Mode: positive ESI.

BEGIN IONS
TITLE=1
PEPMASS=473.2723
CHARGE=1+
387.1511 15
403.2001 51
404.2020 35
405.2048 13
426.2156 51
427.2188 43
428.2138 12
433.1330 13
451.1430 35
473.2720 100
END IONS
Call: Best ion formula, uncertain: C22H42NaO9+. A better scan would help confirm this. Some main peaks are unassigned, so the spectrum may be mixed. tR 350 s.

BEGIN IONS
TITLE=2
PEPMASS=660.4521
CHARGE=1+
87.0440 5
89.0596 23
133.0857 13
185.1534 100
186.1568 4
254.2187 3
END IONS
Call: [M+NH4]+ of C31H62O13, probably CCCCCCCCC(=O)OCCOCCOCCOCCOCCOCCOCCOCCOCCOCCOCCO. Class: Fatty Acyls. tR 337 s.
Fragment ions: 87.0440 C4H7O2+ | 89.0596 C4H9O2+ | 185.1534 C11H21O2+
Ranked candidates for C31H62O13 [M+NH4]+: CCCCCCCCC(=O)OCCOCCOCCOCCOCCOCCOCCOCCOCCOCCOCCO (0.72) | other (0.28)

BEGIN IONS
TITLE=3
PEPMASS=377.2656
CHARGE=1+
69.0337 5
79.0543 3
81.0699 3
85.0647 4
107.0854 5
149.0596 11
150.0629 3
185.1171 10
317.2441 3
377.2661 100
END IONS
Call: Best ion formula, uncertain: C21H38NaO4+. This spectrum alone may not be enough to confirm it. tR 345 s.
Fragment ions: 69.0337 C4H5O+ | 79.0543 C6H7+ | 81.0699 C6H9+ | 85.0647 C5H9O+ | 107.0854 C8H11+ | 149.0596 C9H9O2+ | 185.1171 C10H17O3+ | 317.2441 C19H34NaO2+ (loss of C2H4O2) | 377.2661 C21H38NaO4+ (precursor)

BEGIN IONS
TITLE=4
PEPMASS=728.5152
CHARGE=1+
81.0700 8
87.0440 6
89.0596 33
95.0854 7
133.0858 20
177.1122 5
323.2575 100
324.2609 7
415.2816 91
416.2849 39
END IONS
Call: Low-mass fragments fit 95.0854 C7H11+, 89.0596 C4H9O2+, 87.0440 C4H7O2+, 81.0700 C6H9+. Commonly read as 89.0596 (polyethylene glycol unit), though other structures fit. Formula: undetermined. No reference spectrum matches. tR 341 s.

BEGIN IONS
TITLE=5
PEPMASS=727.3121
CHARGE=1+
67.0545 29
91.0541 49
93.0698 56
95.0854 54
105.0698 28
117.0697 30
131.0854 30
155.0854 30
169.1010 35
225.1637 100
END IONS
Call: Low-mass fragments fit 169.1010 C13H13+, 155.0854 C12H11+, 131.0854 C10H11+, 117.0697 C9H9+, 105.0698 C8H9+, 95.0854 C7H11+, 93.0698 C7H9+, 91.0541 C7H7+, 67.0545 C5H7+. Commonly read as 91.0541 (benzyl or tropylium), though other structures fit. Ranked ion formulas (unconfirmed): C30H51N2O18+ (100% of fragment height); C42H47O11+ (100% of fragment height). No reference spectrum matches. tR 345 s.

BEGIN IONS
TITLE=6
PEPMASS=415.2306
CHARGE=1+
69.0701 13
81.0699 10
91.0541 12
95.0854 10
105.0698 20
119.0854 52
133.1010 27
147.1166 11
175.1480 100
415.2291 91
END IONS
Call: C21H35O8+; most likely C21H34O8 as [M+H]+. No structure assigned. tR 344 s.
Fragment ions: 69.0701 C5H9+ | 81.0699 C6H9+ | 91.0541 C7H7+ | 95.0854 C7H11+ | 105.0698 C8H9+ | 119.0854 C9H11+ | 147.1166 C11H15+ | 175.1480 C13H19+ | 415.2291 C21H35O8+ (precursor)
Ranked candidates for C21H34O8 [M+H]+: CC(=O)OC(C)C=CC1=C(C)CC(OC2OC(CO)C(O)C(O)C2O)CC1(C)C (in silico) (0.11) | other (0.89)

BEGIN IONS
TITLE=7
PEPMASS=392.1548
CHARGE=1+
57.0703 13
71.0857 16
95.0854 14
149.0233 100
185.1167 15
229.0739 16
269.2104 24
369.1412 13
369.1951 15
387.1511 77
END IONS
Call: Low-mass fragments fit 95.0854 C7H11+, 71.0857 C5H11+, 57.0703 C4H9+. Formula: undetermined. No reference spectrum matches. tR 341 s.

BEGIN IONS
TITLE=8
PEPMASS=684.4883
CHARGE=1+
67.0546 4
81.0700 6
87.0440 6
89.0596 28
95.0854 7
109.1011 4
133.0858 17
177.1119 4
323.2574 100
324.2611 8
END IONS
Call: Low-mass fragments fit 95.0854 C7H11+, 89.0596 C4H9O2+, 87.0440 C4H7O2+, 81.0700 C6H9+. Commonly read as 89.0596 (polyethylene glycol unit), though other structures fit. Ranked ion formulas (unconfirmed): C34H70NO12+ (95% of fragment height). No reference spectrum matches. tR 341 s.

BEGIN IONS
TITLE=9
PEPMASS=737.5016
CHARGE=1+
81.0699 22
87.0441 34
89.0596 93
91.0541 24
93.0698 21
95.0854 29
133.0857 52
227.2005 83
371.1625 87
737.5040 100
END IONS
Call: [M+Na]+ of C36H74O13; best candidate, uncertain: PPG (12), CC(O)COC(C)COC(C)COC(C)COC(C)COC(C)COC(C)COC(C)COC(C)COC(C)COC(C)COC(C)CO. This ion alone may not settle the call. tR 349 s.
Fragment ions: 81.0699 C6H9+ | 87.0441 C4H7O2+ | 89.0596 C4H9O2+ | 91.0541 C7H7+ | 93.0698 C7H9+ | 95.0854 C7H11+ | 227.2005 C14H27O2+ | 737.5040 C36H74NaO13+ (precursor)

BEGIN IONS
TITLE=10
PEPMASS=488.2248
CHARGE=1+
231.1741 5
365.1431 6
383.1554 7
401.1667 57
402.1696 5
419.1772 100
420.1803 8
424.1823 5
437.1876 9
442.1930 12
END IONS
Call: Ranked ion formulas (unconfirmed): C19H39NO11P+ (100% of fragment height). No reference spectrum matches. tR 346 s.

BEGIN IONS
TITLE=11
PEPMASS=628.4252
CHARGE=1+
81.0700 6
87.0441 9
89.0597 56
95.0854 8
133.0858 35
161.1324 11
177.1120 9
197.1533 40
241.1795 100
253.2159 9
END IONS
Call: C30H62NO12+; most likely C30H58O12 as [M+NH4]+. No structure assigned. tR 339 s.
Fragment ions: 81.0700 C6H9+ | 87.0441 C4H7O2+ | 89.0597 C4H9O2+ | 95.0854 C7H11+ | 161.1324 C12H17+ | 177.1120 C8H17O4+ | 197.1533 C12H21O2+ | 241.1795 C14H25O3+ | 253.2159 C16H29O2+
Ranked candidates for C30H58O12 [M+NH4]+: C=CCCCCCCCC(=O)OCCOCCOCCOCCOCCOCCOCCOCCOCCOCCO (in silico) (0.13) | other (0.87)

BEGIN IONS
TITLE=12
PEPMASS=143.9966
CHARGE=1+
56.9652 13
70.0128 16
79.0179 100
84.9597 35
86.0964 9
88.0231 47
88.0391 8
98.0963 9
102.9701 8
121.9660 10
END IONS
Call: Low-mass fragments fit 79.0179 C5H3O+. Formula: undetermined. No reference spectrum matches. tR 341 s.

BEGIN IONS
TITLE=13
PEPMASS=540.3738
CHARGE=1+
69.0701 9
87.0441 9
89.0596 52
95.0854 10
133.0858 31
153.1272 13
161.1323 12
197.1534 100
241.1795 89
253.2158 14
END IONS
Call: C26H54NO10+; most likely C26H50O10 as [M+NH4]+. No structure assigned. tR 338 s.
Fragment ions: 69.0701 C5H9+ | 87.0441 C4H7O2+ | 89.0596 C4H9O2+ | 95.0854 C7H11+ | 153.1272 C10H17O+ | 161.1323 C12H17+ | 197.1534 C12H21O2+ | 241.1795 C14H25O3+ | 253.2158 C16H29O2+

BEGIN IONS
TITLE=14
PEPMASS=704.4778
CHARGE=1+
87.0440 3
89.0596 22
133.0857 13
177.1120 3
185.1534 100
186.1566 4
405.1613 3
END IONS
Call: [M+NH4]+ of C33H66O14; best candidate, uncertain: CCCCCCCCC(=O)OCCOCCOCCOCCOCCOCCOCCOCCOCCOCCOCCOCCO. Class: Fatty Acyls. tR 337 s.
Fragment ions: 89.0596 C4H9O2+ | 185.1534 C11H21O2+
Ranked candidates for C33H66O14 [M+NH4]+: CCCCCCCCC(=O)OCCOCCOCCOCCOCCOCCOCCOCCOCCOCCOCCOCCO (0.68) | other (0.32)

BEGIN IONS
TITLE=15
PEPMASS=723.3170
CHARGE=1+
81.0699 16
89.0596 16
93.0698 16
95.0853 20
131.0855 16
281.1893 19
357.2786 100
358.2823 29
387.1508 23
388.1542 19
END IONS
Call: C34H52NaO15+; most likely C34H52O15 as [M+Na]+. No structure assigned. This ion alone may not settle the call. tR 341 s.
Fragment ions: 81.0699 C6H9+ | 89.0596 C4H9O2+ | 93.0698 C7H9+ | 95.0853 C7H11+ | 131.0855 C10H11+ | 387.1508 C14H27O12+

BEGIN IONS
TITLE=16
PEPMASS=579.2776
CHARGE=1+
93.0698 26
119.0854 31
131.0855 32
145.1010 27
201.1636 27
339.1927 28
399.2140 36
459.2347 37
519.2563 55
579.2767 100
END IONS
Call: Best ion formula, uncertain: C28H44NaO11+. tR 343 s.
Fragment ions: 93.0698 C7H9+ | 119.0854 C9H11+ | 131.0855 C10H11+ | 145.1010 C11H13+ | 201.1636 C15H21+ | 339.1927 C20H28NaO3+ | 399.2140 C22H32NaO5+ | 519.2563 C26H40NaO9+ (loss of C2H4O2) | 579.2767 C28H44NaO11+ (precursor)

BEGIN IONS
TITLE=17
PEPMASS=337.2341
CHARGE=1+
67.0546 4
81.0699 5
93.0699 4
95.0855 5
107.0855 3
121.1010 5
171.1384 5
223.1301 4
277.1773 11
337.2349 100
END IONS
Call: Best ion formula, uncertain: C18H34NaO4+. tR 350 s.
Fragment ions: 67.0546 C5H7+ | 81.0699 C6H9+ | 93.0699 C7H9+ | 95.0855 C7H11+ | 107.0855 C8H11+ | 121.1010 C9H13+ | 171.1384 C10H19O2+ | 223.1301 C11H20NaO3+ | 277.1773 C15H26NaO3+ (loss of C3H8O) | 337.2349 C18H34NaO4+ (precursor)

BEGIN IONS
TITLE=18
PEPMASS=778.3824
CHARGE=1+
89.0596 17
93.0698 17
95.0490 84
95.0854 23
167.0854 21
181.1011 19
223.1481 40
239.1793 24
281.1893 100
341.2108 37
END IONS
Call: Best ion formula, uncertain: C36H60NO17+. tR 342 s.
Fragment ions: 89.0596 C4H9O2+ | 93.0698 C7H9+ | 95.0490 C6H7O+ | 95.0854 C7H11+ | 167.0854 C13H11+ | 181.1011 C14H13+ | 223.1481 C17H19+ | 239.1793 C18H23+ | 281.1893 C20H25O+ | 341.2108 C22H29O3+

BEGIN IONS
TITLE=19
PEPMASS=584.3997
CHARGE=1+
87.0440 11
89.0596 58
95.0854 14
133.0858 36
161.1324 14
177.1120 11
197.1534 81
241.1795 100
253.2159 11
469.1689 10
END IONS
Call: C28H58NO11+; most likely C28H54O11 as [M+NH4]+. No structure assigned. tR 338 s.
Fragment ions: 87.0440 C4H7O2+ | 89.0596 C4H9O2+ | 95.0854 C7H11+ | 161.1324 C12H17+ | 177.1120 C8H17O4+ | 197.1534 C12H21O2+ | 241.1795 C14H25O3+ | 253.2159 C16H29O2+
Ranked candidates for C28H54O11 [M+NH4]+: C=CCCCCCCCC(=O)OCCOCCOCCOCCOCCOCCOCCOCCOCCO (in silico) (0.15) | other (0.85)

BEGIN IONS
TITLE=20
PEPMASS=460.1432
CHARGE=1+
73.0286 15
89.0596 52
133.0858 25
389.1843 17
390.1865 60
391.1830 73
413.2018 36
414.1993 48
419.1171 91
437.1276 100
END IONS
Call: Low-mass fragments fit 89.0596 C4H9O2+, 73.0286 C3H5O2+. Commonly read as 89.0596 (polyethylene glycol unit), though other structures fit. Formula: undetermined. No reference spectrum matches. tR 340 s.

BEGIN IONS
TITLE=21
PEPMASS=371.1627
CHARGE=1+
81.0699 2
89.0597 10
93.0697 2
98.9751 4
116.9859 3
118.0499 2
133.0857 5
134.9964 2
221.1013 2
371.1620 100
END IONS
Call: Low-mass fragments fit 118.0499 C4H8NO3+, 93.0697 C7H9+, 89.0597 C4H9O2+, 81.0699 C6H9+. Commonly read as 89.0597 (polyethylene glycol unit), though other structures fit. Formula: undetermined. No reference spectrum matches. tR 347 s.

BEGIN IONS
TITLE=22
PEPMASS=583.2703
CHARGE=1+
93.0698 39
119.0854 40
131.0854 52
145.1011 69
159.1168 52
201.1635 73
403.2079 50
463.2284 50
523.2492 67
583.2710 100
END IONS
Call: C27H44NaO12+; most likely C27H44O12 as [M+Na]+. No structure assigned. This ion alone may not settle the call. tR 347 s.
Fragment ions: 93.0698 C7H9+ | 119.0854 C9H11+ | 131.0854 C10H11+ | 145.1011 C11H13+ | 159.1168 C12H15+ | 201.1635 C15H21+ | 403.2079 C21H32NaO6+ | 463.2284 C23H36NaO8+ | 523.2492 C25H40NaO10+ (loss of C2H4O2) | 583.2710 C27H44NaO12+ (precursor)

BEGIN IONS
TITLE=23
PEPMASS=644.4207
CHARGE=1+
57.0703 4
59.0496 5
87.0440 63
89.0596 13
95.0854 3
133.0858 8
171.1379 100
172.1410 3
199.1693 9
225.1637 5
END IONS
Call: Best ion formula, uncertain: C30H62NO13+. tR 348 s.
Fragment ions: 59.0496 C3H7O+ | 87.0440 C4H7O2+ | 89.0596 C4H9O2+ | 171.1379 C10H19O2+ | 199.1693 C12H23O2+ | 225.1637 C17H21+
Ranked candidates for C30H58O13 [M+NH4]+: CCCCCCCC(=O)OCCOCCOCCOCCOCCOCCOCCOCCOCCOCCC(=O)OC (0.21) | CCCCCCCC(=O)OCCOCCOCCOCCOCCOCCOCCOCCOCCOCCOC(C)=O (0.07) | CCCCC(CC)C(=O)OCCOCCOCCOCCOCCOCCOCCOCCOCCOCCC(=O)OC (0.07) | CCCCC(CC)C(=O)OCCOCCOCCOCCOCCOCCOCCOCCOCCOCCOC(C)=O (0.03) | other (0.62)

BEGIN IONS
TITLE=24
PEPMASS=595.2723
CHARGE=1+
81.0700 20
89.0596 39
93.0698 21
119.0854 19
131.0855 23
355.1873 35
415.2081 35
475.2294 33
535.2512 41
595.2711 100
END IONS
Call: Mass differences fit C2H4O2 to 535.2512, C6H12O6 to 415.2081. Low-mass fragments fit 131.0855 C10H11+, 119.0854 C9H11+, 93.0698 C7H9+, 89.0596 C4H9O2+, 81.0700 C6H9+. Commonly read as 89.0596 (polyethylene glycol unit), though other structures fit. Ranked ion formulas (unconfirmed): C28H44NaO12+ (100% of fragment height). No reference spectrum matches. tR 349 s.

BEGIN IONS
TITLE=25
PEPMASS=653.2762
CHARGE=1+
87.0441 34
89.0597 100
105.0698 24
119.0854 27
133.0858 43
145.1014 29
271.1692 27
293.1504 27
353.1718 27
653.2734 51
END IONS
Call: Low-mass fragments fit 145.1014 C11H13+, 119.0854 C9H11+, 105.0698 C8H9+, 89.0597 C4H9O2+, 87.0441 C4H7O2+. Commonly read as 89.0597 (polyethylene glycol unit), though other structures fit. Ranked ion formulas (unconfirmed): C27H45N2O16+ (100% of fragment height); C25H50O17P+ (100% of fragment height). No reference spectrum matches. tR 339 s.

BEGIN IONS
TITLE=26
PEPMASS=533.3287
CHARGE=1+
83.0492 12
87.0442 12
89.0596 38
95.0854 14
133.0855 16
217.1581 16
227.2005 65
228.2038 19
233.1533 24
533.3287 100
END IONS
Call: Low-mass fragments fit 95.0854 C7H11+, 89.0596 C4H9O2+, 87.0442 C4H7O2+. Commonly read as 89.0596 (polyethylene glycol unit), though other structures fit. Formula: undetermined. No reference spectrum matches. tR 336 s.

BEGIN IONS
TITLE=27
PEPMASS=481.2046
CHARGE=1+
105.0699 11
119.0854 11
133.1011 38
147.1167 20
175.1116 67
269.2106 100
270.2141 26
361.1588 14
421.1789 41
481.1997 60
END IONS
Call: Low-mass fragments fit 147.1167 C11H15+, 119.0854 C9H11+, 105.0699 C8H9+. Formula: undetermined. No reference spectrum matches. tR 340 s.

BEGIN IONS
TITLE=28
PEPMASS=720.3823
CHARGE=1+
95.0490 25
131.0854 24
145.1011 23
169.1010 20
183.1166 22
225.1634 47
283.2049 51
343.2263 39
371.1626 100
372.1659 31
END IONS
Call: Low-mass fragments fit 169.1010 C13H13+, 145.1011 C11H13+, 131.0854 C10H11+. Ranked ion formulas (unconfirmed): C34H58NO15+ (100% of fragment height). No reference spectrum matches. tR 350 s.

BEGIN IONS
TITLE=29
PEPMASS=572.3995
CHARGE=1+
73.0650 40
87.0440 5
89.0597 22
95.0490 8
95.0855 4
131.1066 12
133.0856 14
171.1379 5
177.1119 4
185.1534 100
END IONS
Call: [M+NH4]+ of C27H54O11; best candidate, uncertain: CCCCCCCCC(=O)OCCOCCOCCOCCOCCOCCOCCOCCOCCO. Class: Fatty Acyls. tR 337 s.
Fragment ions: 73.0650 C4H9O+ | 87.0440 C4H7O2+ | 89.0597 C4H9O2+ | 95.0490 C6H7O+ | 95.0855 C7H11+ | 131.1066 C7H15O2+ | 171.1379 C10H19O2+ | 177.1119 C8H17O4+ | 185.1534 C11H21O2+
Ranked candidates for C27H54O11 [M+NH4]+: CCCCCCCCC(=O)OCCOCCOCCOCCOCCOCCOCCOCCOCCO (0.63) | other (0.37)

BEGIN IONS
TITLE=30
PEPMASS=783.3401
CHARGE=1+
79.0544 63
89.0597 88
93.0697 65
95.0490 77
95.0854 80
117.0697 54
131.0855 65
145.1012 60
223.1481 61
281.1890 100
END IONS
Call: Low-mass fragments fit 145.1012 C11H13+, 131.0855 C10H11+, 117.0697 C9H9+, 95.0854 C7H11+, 93.0697 C7H9+, 89.0597 C4H9O2+, 79.0544 C6H7+. Commonly read as 89.0597 (polyethylene glycol unit), though other structures fit. Formula: undetermined. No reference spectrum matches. tR 341 s.

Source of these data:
Species: Homo sapiens
Mass spectrometer: Q Exactive
Study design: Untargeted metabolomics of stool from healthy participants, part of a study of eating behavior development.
Method: C18 RP-UHPLC, Q Exactive, positive mode
Extract: ethanol-water (9:1)
Clinical group: healthy
Material: stool
Data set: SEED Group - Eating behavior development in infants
